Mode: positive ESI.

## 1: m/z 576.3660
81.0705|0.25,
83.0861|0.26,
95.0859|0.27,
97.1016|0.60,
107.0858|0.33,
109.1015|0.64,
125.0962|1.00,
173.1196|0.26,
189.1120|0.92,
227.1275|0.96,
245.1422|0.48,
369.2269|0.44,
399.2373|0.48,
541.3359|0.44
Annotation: By mass alone: 109.1015 C8H13+, 107.0858 C8H11+, 97.1016 C7H13+, 95.0859 C7H11+, 83.0861 C6H11+, 81.0705 C6H9+. Ranked ion formulas (unconfirmed): C29H55NO8P+ (95% of fragment height). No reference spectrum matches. Elutes at 301 s.

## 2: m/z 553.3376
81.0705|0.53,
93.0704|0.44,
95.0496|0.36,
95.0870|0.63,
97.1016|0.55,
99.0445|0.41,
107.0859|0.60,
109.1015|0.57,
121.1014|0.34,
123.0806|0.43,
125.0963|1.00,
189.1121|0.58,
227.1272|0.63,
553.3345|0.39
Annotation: By mass alone: 109.1015 C8H13+, 107.0859 C8H11+, 99.0445 C5H7O2+, 97.1016 C7H13+, 95.0496 C6H7O+, 93.0704 C7H9+, 81.0705 C6H9+. Formula: undetermined. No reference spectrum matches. Elutes at 302 s.

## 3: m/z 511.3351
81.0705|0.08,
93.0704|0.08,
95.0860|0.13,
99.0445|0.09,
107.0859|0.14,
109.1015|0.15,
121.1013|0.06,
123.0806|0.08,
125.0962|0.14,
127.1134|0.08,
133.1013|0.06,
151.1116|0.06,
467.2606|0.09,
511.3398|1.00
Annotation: By mass alone: 133.1013 C10H13+, 109.1015 C8H13+, 107.0859 C8H11+, 99.0445 C5H7O2+, 95.0860 C7H11+, 93.0704 C7H9+, 81.0705 C6H9+. Formula: undetermined. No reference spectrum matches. Elutes at 306 s.

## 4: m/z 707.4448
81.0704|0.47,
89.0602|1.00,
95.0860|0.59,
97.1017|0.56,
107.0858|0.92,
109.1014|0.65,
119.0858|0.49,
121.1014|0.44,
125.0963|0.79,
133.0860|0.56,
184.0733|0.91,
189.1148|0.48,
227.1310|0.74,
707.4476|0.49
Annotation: By mass alone: 133.0860 C6H13O3+, 119.0858 C9H11+, 109.1014 C8H13+, 107.0858 C8H11+, 97.1017 C7H13+, 95.0860 C7H11+, 89.0602 C4H9O2+, 81.0704 C6H9+. Formula: undetermined. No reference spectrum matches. Elutes at 310 s.

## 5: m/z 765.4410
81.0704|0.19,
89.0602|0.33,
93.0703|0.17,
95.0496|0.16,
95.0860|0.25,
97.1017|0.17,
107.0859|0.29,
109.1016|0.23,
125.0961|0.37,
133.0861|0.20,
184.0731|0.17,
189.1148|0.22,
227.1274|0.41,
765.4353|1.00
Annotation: By mass alone: 133.0861 C6H13O3+, 109.1016 C8H13+, 107.0859 C8H11+, 97.1017 C7H13+, 95.0860 C7H11+, 95.0496 C6H7O+, 93.0703 C7H9+, 89.0602 C4H9O2+, 81.0704 C6H9+. Formula: undetermined. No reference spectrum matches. Elutes at 312 s.

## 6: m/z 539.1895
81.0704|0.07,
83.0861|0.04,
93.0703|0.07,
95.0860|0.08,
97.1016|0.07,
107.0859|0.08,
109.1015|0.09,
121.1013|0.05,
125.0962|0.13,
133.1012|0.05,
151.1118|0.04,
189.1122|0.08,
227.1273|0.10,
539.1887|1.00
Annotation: Ion formula probably C27H32NaO10+. Another ion of the same compound would help confirm this. Elutes at 312 s.
Fragment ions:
- 81.0704 C6H9+
- 83.0861 C6H11+
- 93.0703 C7H9+
- 95.0860 C7H11+
- 97.1016 C7H13+
- 107.0859 C8H11+
- 109.1015 C8H13+
- 133.1012 C10H13+
- 151.1118 C10H15O+
- 189.1122 C9H17O4+
- 227.1273 C12H19O4+
- 539.1887 precursor

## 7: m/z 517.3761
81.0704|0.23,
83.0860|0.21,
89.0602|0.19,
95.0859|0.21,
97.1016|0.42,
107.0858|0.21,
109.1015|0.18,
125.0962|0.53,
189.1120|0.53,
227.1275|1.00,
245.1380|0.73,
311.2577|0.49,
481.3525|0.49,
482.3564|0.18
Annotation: By mass alone: 109.1015 C8H13+, 107.0858 C8H11+, 97.1016 C7H13+, 95.0859 C7H11+, 89.0602 C4H9O2+, 83.0860 C6H11+, 81.0704 C6H9+. Formula: undetermined. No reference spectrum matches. Elutes at 321 s.

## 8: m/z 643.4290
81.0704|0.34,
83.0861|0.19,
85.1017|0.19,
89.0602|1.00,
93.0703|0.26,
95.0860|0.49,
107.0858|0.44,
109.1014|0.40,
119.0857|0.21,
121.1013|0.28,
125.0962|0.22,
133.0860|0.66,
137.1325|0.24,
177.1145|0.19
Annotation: By mass alone: 137.1325 C10H17+, 133.0860 C6H13O3+, 119.0857 C9H11+, 109.1014 C8H13+, 107.0858 C8H11+, 95.0860 C7H11+, 93.0703 C7H9+, 89.0602 C4H9O2+, 85.1017 C6H13+, 83.0861 C6H11+, 81.0704 C6H9+. Formula: undetermined. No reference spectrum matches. Elutes at 322 s.

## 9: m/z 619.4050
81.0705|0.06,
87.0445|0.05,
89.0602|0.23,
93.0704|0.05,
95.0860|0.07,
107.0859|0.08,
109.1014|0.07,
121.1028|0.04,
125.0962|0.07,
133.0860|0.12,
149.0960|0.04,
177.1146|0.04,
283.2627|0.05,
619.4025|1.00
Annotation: Ion formula probably C30H60NaO11+. Another ion of the same compound would help confirm this. Elutes at 323 s.
Fragment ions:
- 81.0705 C6H9+
- 87.0445 C4H7O2+
- 89.0602 C4H9O2+
- 93.0704 C7H9+
- 95.0860 C7H11+
- 107.0859 C8H11+
- 109.1014 C8H13+
- 133.0860 C6H13O3+
- 149.0960 C10H13O+
- 283.2627 C18H35O2+
- 619.4025 precursor

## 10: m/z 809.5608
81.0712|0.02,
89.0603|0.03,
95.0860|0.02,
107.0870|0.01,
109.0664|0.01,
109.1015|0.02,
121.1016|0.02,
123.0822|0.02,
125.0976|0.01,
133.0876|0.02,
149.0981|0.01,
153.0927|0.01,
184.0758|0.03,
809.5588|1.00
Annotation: By mass alone: 109.1015 C8H13+, 95.0860 C7H11+, 89.0603 C4H9O2+. Formula: undetermined. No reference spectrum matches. Elutes at 344 s.

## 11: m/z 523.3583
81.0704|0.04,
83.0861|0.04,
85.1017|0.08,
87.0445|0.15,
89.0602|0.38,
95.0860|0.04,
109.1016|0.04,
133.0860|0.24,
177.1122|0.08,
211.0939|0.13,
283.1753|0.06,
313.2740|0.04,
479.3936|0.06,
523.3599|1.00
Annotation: Ion formula probably C28H52NaO7+. Elutes at 351 s.
Fragment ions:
- 81.0704 C6H9+
- 83.0861 C6H11+
- 85.1017 C6H13+
- 87.0445 C4H7O2+
- 95.0860 C7H11+
- 109.1016 C8H13+
- 211.0939 C9H16NaO4+
- 283.1753 C12H27O7+
- 313.2740 C19H37O3+
- 523.3599 precursor

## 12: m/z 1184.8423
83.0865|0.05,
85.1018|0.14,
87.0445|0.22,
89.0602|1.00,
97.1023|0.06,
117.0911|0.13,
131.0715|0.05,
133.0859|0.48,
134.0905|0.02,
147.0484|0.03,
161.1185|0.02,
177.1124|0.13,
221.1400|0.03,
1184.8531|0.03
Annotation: Ion C58H122NO22+, likely [M+NH4]+ of C58H118O22; structure open. Elutes at 355 s.
Fragment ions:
- 83.0865 C6H11+
- 85.1018 C6H13+
- 87.0445 C4H7O2+
- 89.0602 C4H9O2+
- 97.1023 C7H13+
- 117.0911 C6H13O2+
- 133.0859 C6H13O3+
- 177.1124 C8H17O4+
- 1184.8531 precursor
Possible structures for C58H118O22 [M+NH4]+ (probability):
- CCCCCCCCCCCCCCCCOCCOCCOCCOCCOCCOCCOCCOCCOCCOCCOCCOCCOCCOCCOCCOCCOCCOCCOCCOCCOCCO, p=0.21
- something else, p=0.79

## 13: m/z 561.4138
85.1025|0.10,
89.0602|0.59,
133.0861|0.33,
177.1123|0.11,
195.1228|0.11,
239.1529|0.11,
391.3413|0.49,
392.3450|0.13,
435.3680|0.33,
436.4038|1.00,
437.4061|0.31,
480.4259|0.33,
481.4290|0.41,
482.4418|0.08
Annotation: By mass alone: 133.0861 C6H13O3+, 89.0602 C4H9O2+. Formula: undetermined. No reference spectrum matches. Elutes at 361 s.

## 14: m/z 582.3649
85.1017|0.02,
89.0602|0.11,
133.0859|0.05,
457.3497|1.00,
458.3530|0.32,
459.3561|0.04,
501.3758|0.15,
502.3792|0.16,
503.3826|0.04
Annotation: By mass alone: 133.0859 C6H13O3+, 89.0602 C4H9O2+. Formula: undetermined. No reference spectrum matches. Elutes at 362 s.

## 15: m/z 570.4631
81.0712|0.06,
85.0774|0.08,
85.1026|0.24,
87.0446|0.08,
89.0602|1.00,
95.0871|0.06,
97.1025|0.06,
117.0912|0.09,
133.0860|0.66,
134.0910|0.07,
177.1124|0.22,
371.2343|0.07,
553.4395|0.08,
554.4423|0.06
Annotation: By mass alone: 133.0860 C6H13O3+, 117.0912 C6H13O2+, 89.0602 C4H9O2+, 87.0446 C4H7O2+. Formula: undetermined. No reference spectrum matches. Elutes at 363 s.

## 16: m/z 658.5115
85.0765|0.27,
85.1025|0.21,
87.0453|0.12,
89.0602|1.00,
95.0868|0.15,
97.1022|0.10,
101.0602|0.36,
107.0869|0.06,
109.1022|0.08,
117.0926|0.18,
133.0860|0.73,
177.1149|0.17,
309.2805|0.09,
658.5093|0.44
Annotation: By mass alone: 133.0860 C6H13O3+, 101.0602 C5H9O2+, 89.0602 C4H9O2+, 85.0765 C4H9N2+. Formula: undetermined. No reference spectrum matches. Elutes at 367 s.

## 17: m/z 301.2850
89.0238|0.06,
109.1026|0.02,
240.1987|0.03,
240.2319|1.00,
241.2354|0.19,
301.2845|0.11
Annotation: Ion formula probably C17H37N2O2+. This spectrum alone may not be enough to confirm it. Elutes at 370 s.
Fragment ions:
- 240.2319 C15H30NO+ (C2H7NO lost)
- 301.2845 precursor
Possible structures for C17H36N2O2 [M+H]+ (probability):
- lauramidopropyl dimethylamine oxide, CCCCCCCCCCCC(=O)NCCC[N+](C)(C)[O-], p=0.18
- something else, p=0.82

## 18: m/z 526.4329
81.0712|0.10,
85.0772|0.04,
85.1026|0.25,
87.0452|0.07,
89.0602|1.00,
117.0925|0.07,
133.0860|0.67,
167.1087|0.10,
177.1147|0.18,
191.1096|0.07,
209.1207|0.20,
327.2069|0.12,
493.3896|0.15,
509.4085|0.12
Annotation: Ion C27H60NO8+, likely [M+NH4]+ of C27H56O8; structure open. Likely class: Organooxygen compounds. A better scan would help confirm this. Elutes at 370 s.
Possible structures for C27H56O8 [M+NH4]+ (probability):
- CCCCCCCCCCCCCOCCOCCOCCOCCOCCOCCOCCO, p=0.30
- CC(C)CCCCCCCCCCOCCOCCOCCOCCOCCOCCOCCO, p=0.13
- something else, p=0.57

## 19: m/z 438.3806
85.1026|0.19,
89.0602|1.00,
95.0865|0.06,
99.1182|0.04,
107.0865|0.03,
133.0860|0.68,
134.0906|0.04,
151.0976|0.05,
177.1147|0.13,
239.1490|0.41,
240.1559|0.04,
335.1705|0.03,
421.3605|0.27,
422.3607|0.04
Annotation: By mass alone: 133.0860 C6H13O3+, 89.0602 C4H9O2+. Formula: undetermined. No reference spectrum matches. Elutes at 372 s.

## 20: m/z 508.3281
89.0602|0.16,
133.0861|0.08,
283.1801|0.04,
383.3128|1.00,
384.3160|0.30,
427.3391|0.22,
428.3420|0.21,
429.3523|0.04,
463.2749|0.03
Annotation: By mass alone: 133.0861 C6H13O3+, 89.0602 C4H9O2+. Formula: undetermined. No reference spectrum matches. Elutes at 372 s.

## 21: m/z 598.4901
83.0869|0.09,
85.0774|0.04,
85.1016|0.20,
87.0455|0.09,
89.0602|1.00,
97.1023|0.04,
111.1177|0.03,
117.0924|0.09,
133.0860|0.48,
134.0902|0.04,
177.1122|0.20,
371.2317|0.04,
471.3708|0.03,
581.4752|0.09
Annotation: By mass alone: 133.0860 C6H13O3+, 89.0602 C4H9O2+, 85.1016 C6H13+. Formula: undetermined. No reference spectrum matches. Elutes at 379 s.

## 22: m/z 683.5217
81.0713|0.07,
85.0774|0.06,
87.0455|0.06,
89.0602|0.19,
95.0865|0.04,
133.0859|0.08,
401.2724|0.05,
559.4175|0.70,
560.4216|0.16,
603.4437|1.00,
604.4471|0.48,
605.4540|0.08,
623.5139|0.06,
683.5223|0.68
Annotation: The ion is C41H72NaO6+. Another ion of the same compound would help confirm this. Elutes at 380 s.

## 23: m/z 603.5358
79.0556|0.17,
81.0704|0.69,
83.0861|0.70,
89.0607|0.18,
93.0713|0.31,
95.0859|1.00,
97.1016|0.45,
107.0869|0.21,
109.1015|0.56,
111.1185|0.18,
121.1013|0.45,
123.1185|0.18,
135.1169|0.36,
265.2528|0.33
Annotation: Ion C39H71O4+, likely [M+H-H2O]+ of C39H72O5; structure open. Likely class: Glycerolipids. Elutes at 381 s.
Fragment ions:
- 81.0704 C6H9+
- 83.0861 C6H11+
- 95.0859 C7H11+
- 97.1016 C7H13+
- 109.1015 C8H13+
- 135.1169 C10H15+
- 265.2528 C18H33O+

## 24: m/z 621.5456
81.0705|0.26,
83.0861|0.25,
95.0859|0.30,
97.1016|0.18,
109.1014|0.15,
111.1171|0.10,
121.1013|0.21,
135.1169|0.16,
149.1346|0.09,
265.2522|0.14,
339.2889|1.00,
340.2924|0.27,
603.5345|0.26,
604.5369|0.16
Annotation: Ion formula probably C39H73O5+. Elutes at 403 s.
Fragment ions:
- 81.0705 C6H9+
- 83.0861 C6H11+
- 95.0859 C7H11+
- 97.1016 C7H13+
- 109.1014 C8H13+
- 111.1171 C8H15+
- 135.1169 C10H15+
- 265.2522 C18H33O+
- 339.2889 C21H39O3+
- 603.5345 C39H71O4+ (H2O lost)

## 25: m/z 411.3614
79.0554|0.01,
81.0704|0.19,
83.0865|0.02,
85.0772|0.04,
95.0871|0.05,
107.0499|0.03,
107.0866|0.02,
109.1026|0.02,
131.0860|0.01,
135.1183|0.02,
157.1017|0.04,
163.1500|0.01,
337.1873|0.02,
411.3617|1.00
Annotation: Ion formula probably C29H47O+. Elutes at 406 s.
Fragment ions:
- 81.0704 C6H9+
- 83.0865 C6H11+
- 107.0499 C7H7O+
- 107.0866 C8H11+
- 131.0860 C10H11+
- 157.1017 C12H13+
- 411.3617 precursor
Possible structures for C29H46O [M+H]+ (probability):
- Stigmasta-3,5-dien-7-one, CCC(CCC(C)C1CCC2C3C(=O)C=C4C=CCCC4(C)C3CCC12C)C(C)C, p=0.32
- CCC(CCC(C)C1CCC2C3=CC=C4CC(O)C=CC4(C)C3CCC21C)C(C)C, p=0.07
- something else, p=0.61

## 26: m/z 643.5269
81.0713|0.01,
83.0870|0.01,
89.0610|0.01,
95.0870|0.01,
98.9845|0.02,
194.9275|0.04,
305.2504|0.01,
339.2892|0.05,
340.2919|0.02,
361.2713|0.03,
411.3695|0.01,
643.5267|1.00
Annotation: Ion formula probably C39H72NaO5+. Elutes at 407 s.
Fragment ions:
- 339.2892 C21H39O3+
- 361.2713 C21H38NaO3+
- 643.5267 precursor

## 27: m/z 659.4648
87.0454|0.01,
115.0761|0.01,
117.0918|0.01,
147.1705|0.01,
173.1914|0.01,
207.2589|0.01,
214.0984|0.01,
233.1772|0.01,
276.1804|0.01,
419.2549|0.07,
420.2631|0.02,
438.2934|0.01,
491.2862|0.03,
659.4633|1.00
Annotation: By mass alone: 117.0918 C6H13O2+, 115.0761 C6H11O2+. Formula: undetermined. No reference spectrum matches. Elutes at 429 s.

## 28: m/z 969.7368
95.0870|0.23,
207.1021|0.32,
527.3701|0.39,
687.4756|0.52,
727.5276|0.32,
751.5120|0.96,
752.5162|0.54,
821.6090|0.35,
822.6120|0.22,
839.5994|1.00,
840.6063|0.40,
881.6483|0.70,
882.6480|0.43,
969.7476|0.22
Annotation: Formula: undetermined. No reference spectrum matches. Elutes at 438 s.

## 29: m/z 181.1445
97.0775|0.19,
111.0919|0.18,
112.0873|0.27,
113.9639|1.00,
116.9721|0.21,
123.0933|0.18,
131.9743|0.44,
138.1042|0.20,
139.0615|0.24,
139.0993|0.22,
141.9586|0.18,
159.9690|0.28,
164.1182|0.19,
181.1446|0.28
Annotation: Ion formula probably C9H17N4+. This spectrum alone may not be enough to confirm it. Much of the strong signal is not assigned to this ion. Elutes at 452 s.

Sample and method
Organism: Homo sapiens
MS platform: Q Exactive
Preparation in this study: Skin swabs extracted and analysed by untargeted LC-MS/MS on a Q Exactive.
Material: skin swab
Title: MS Person Group 2
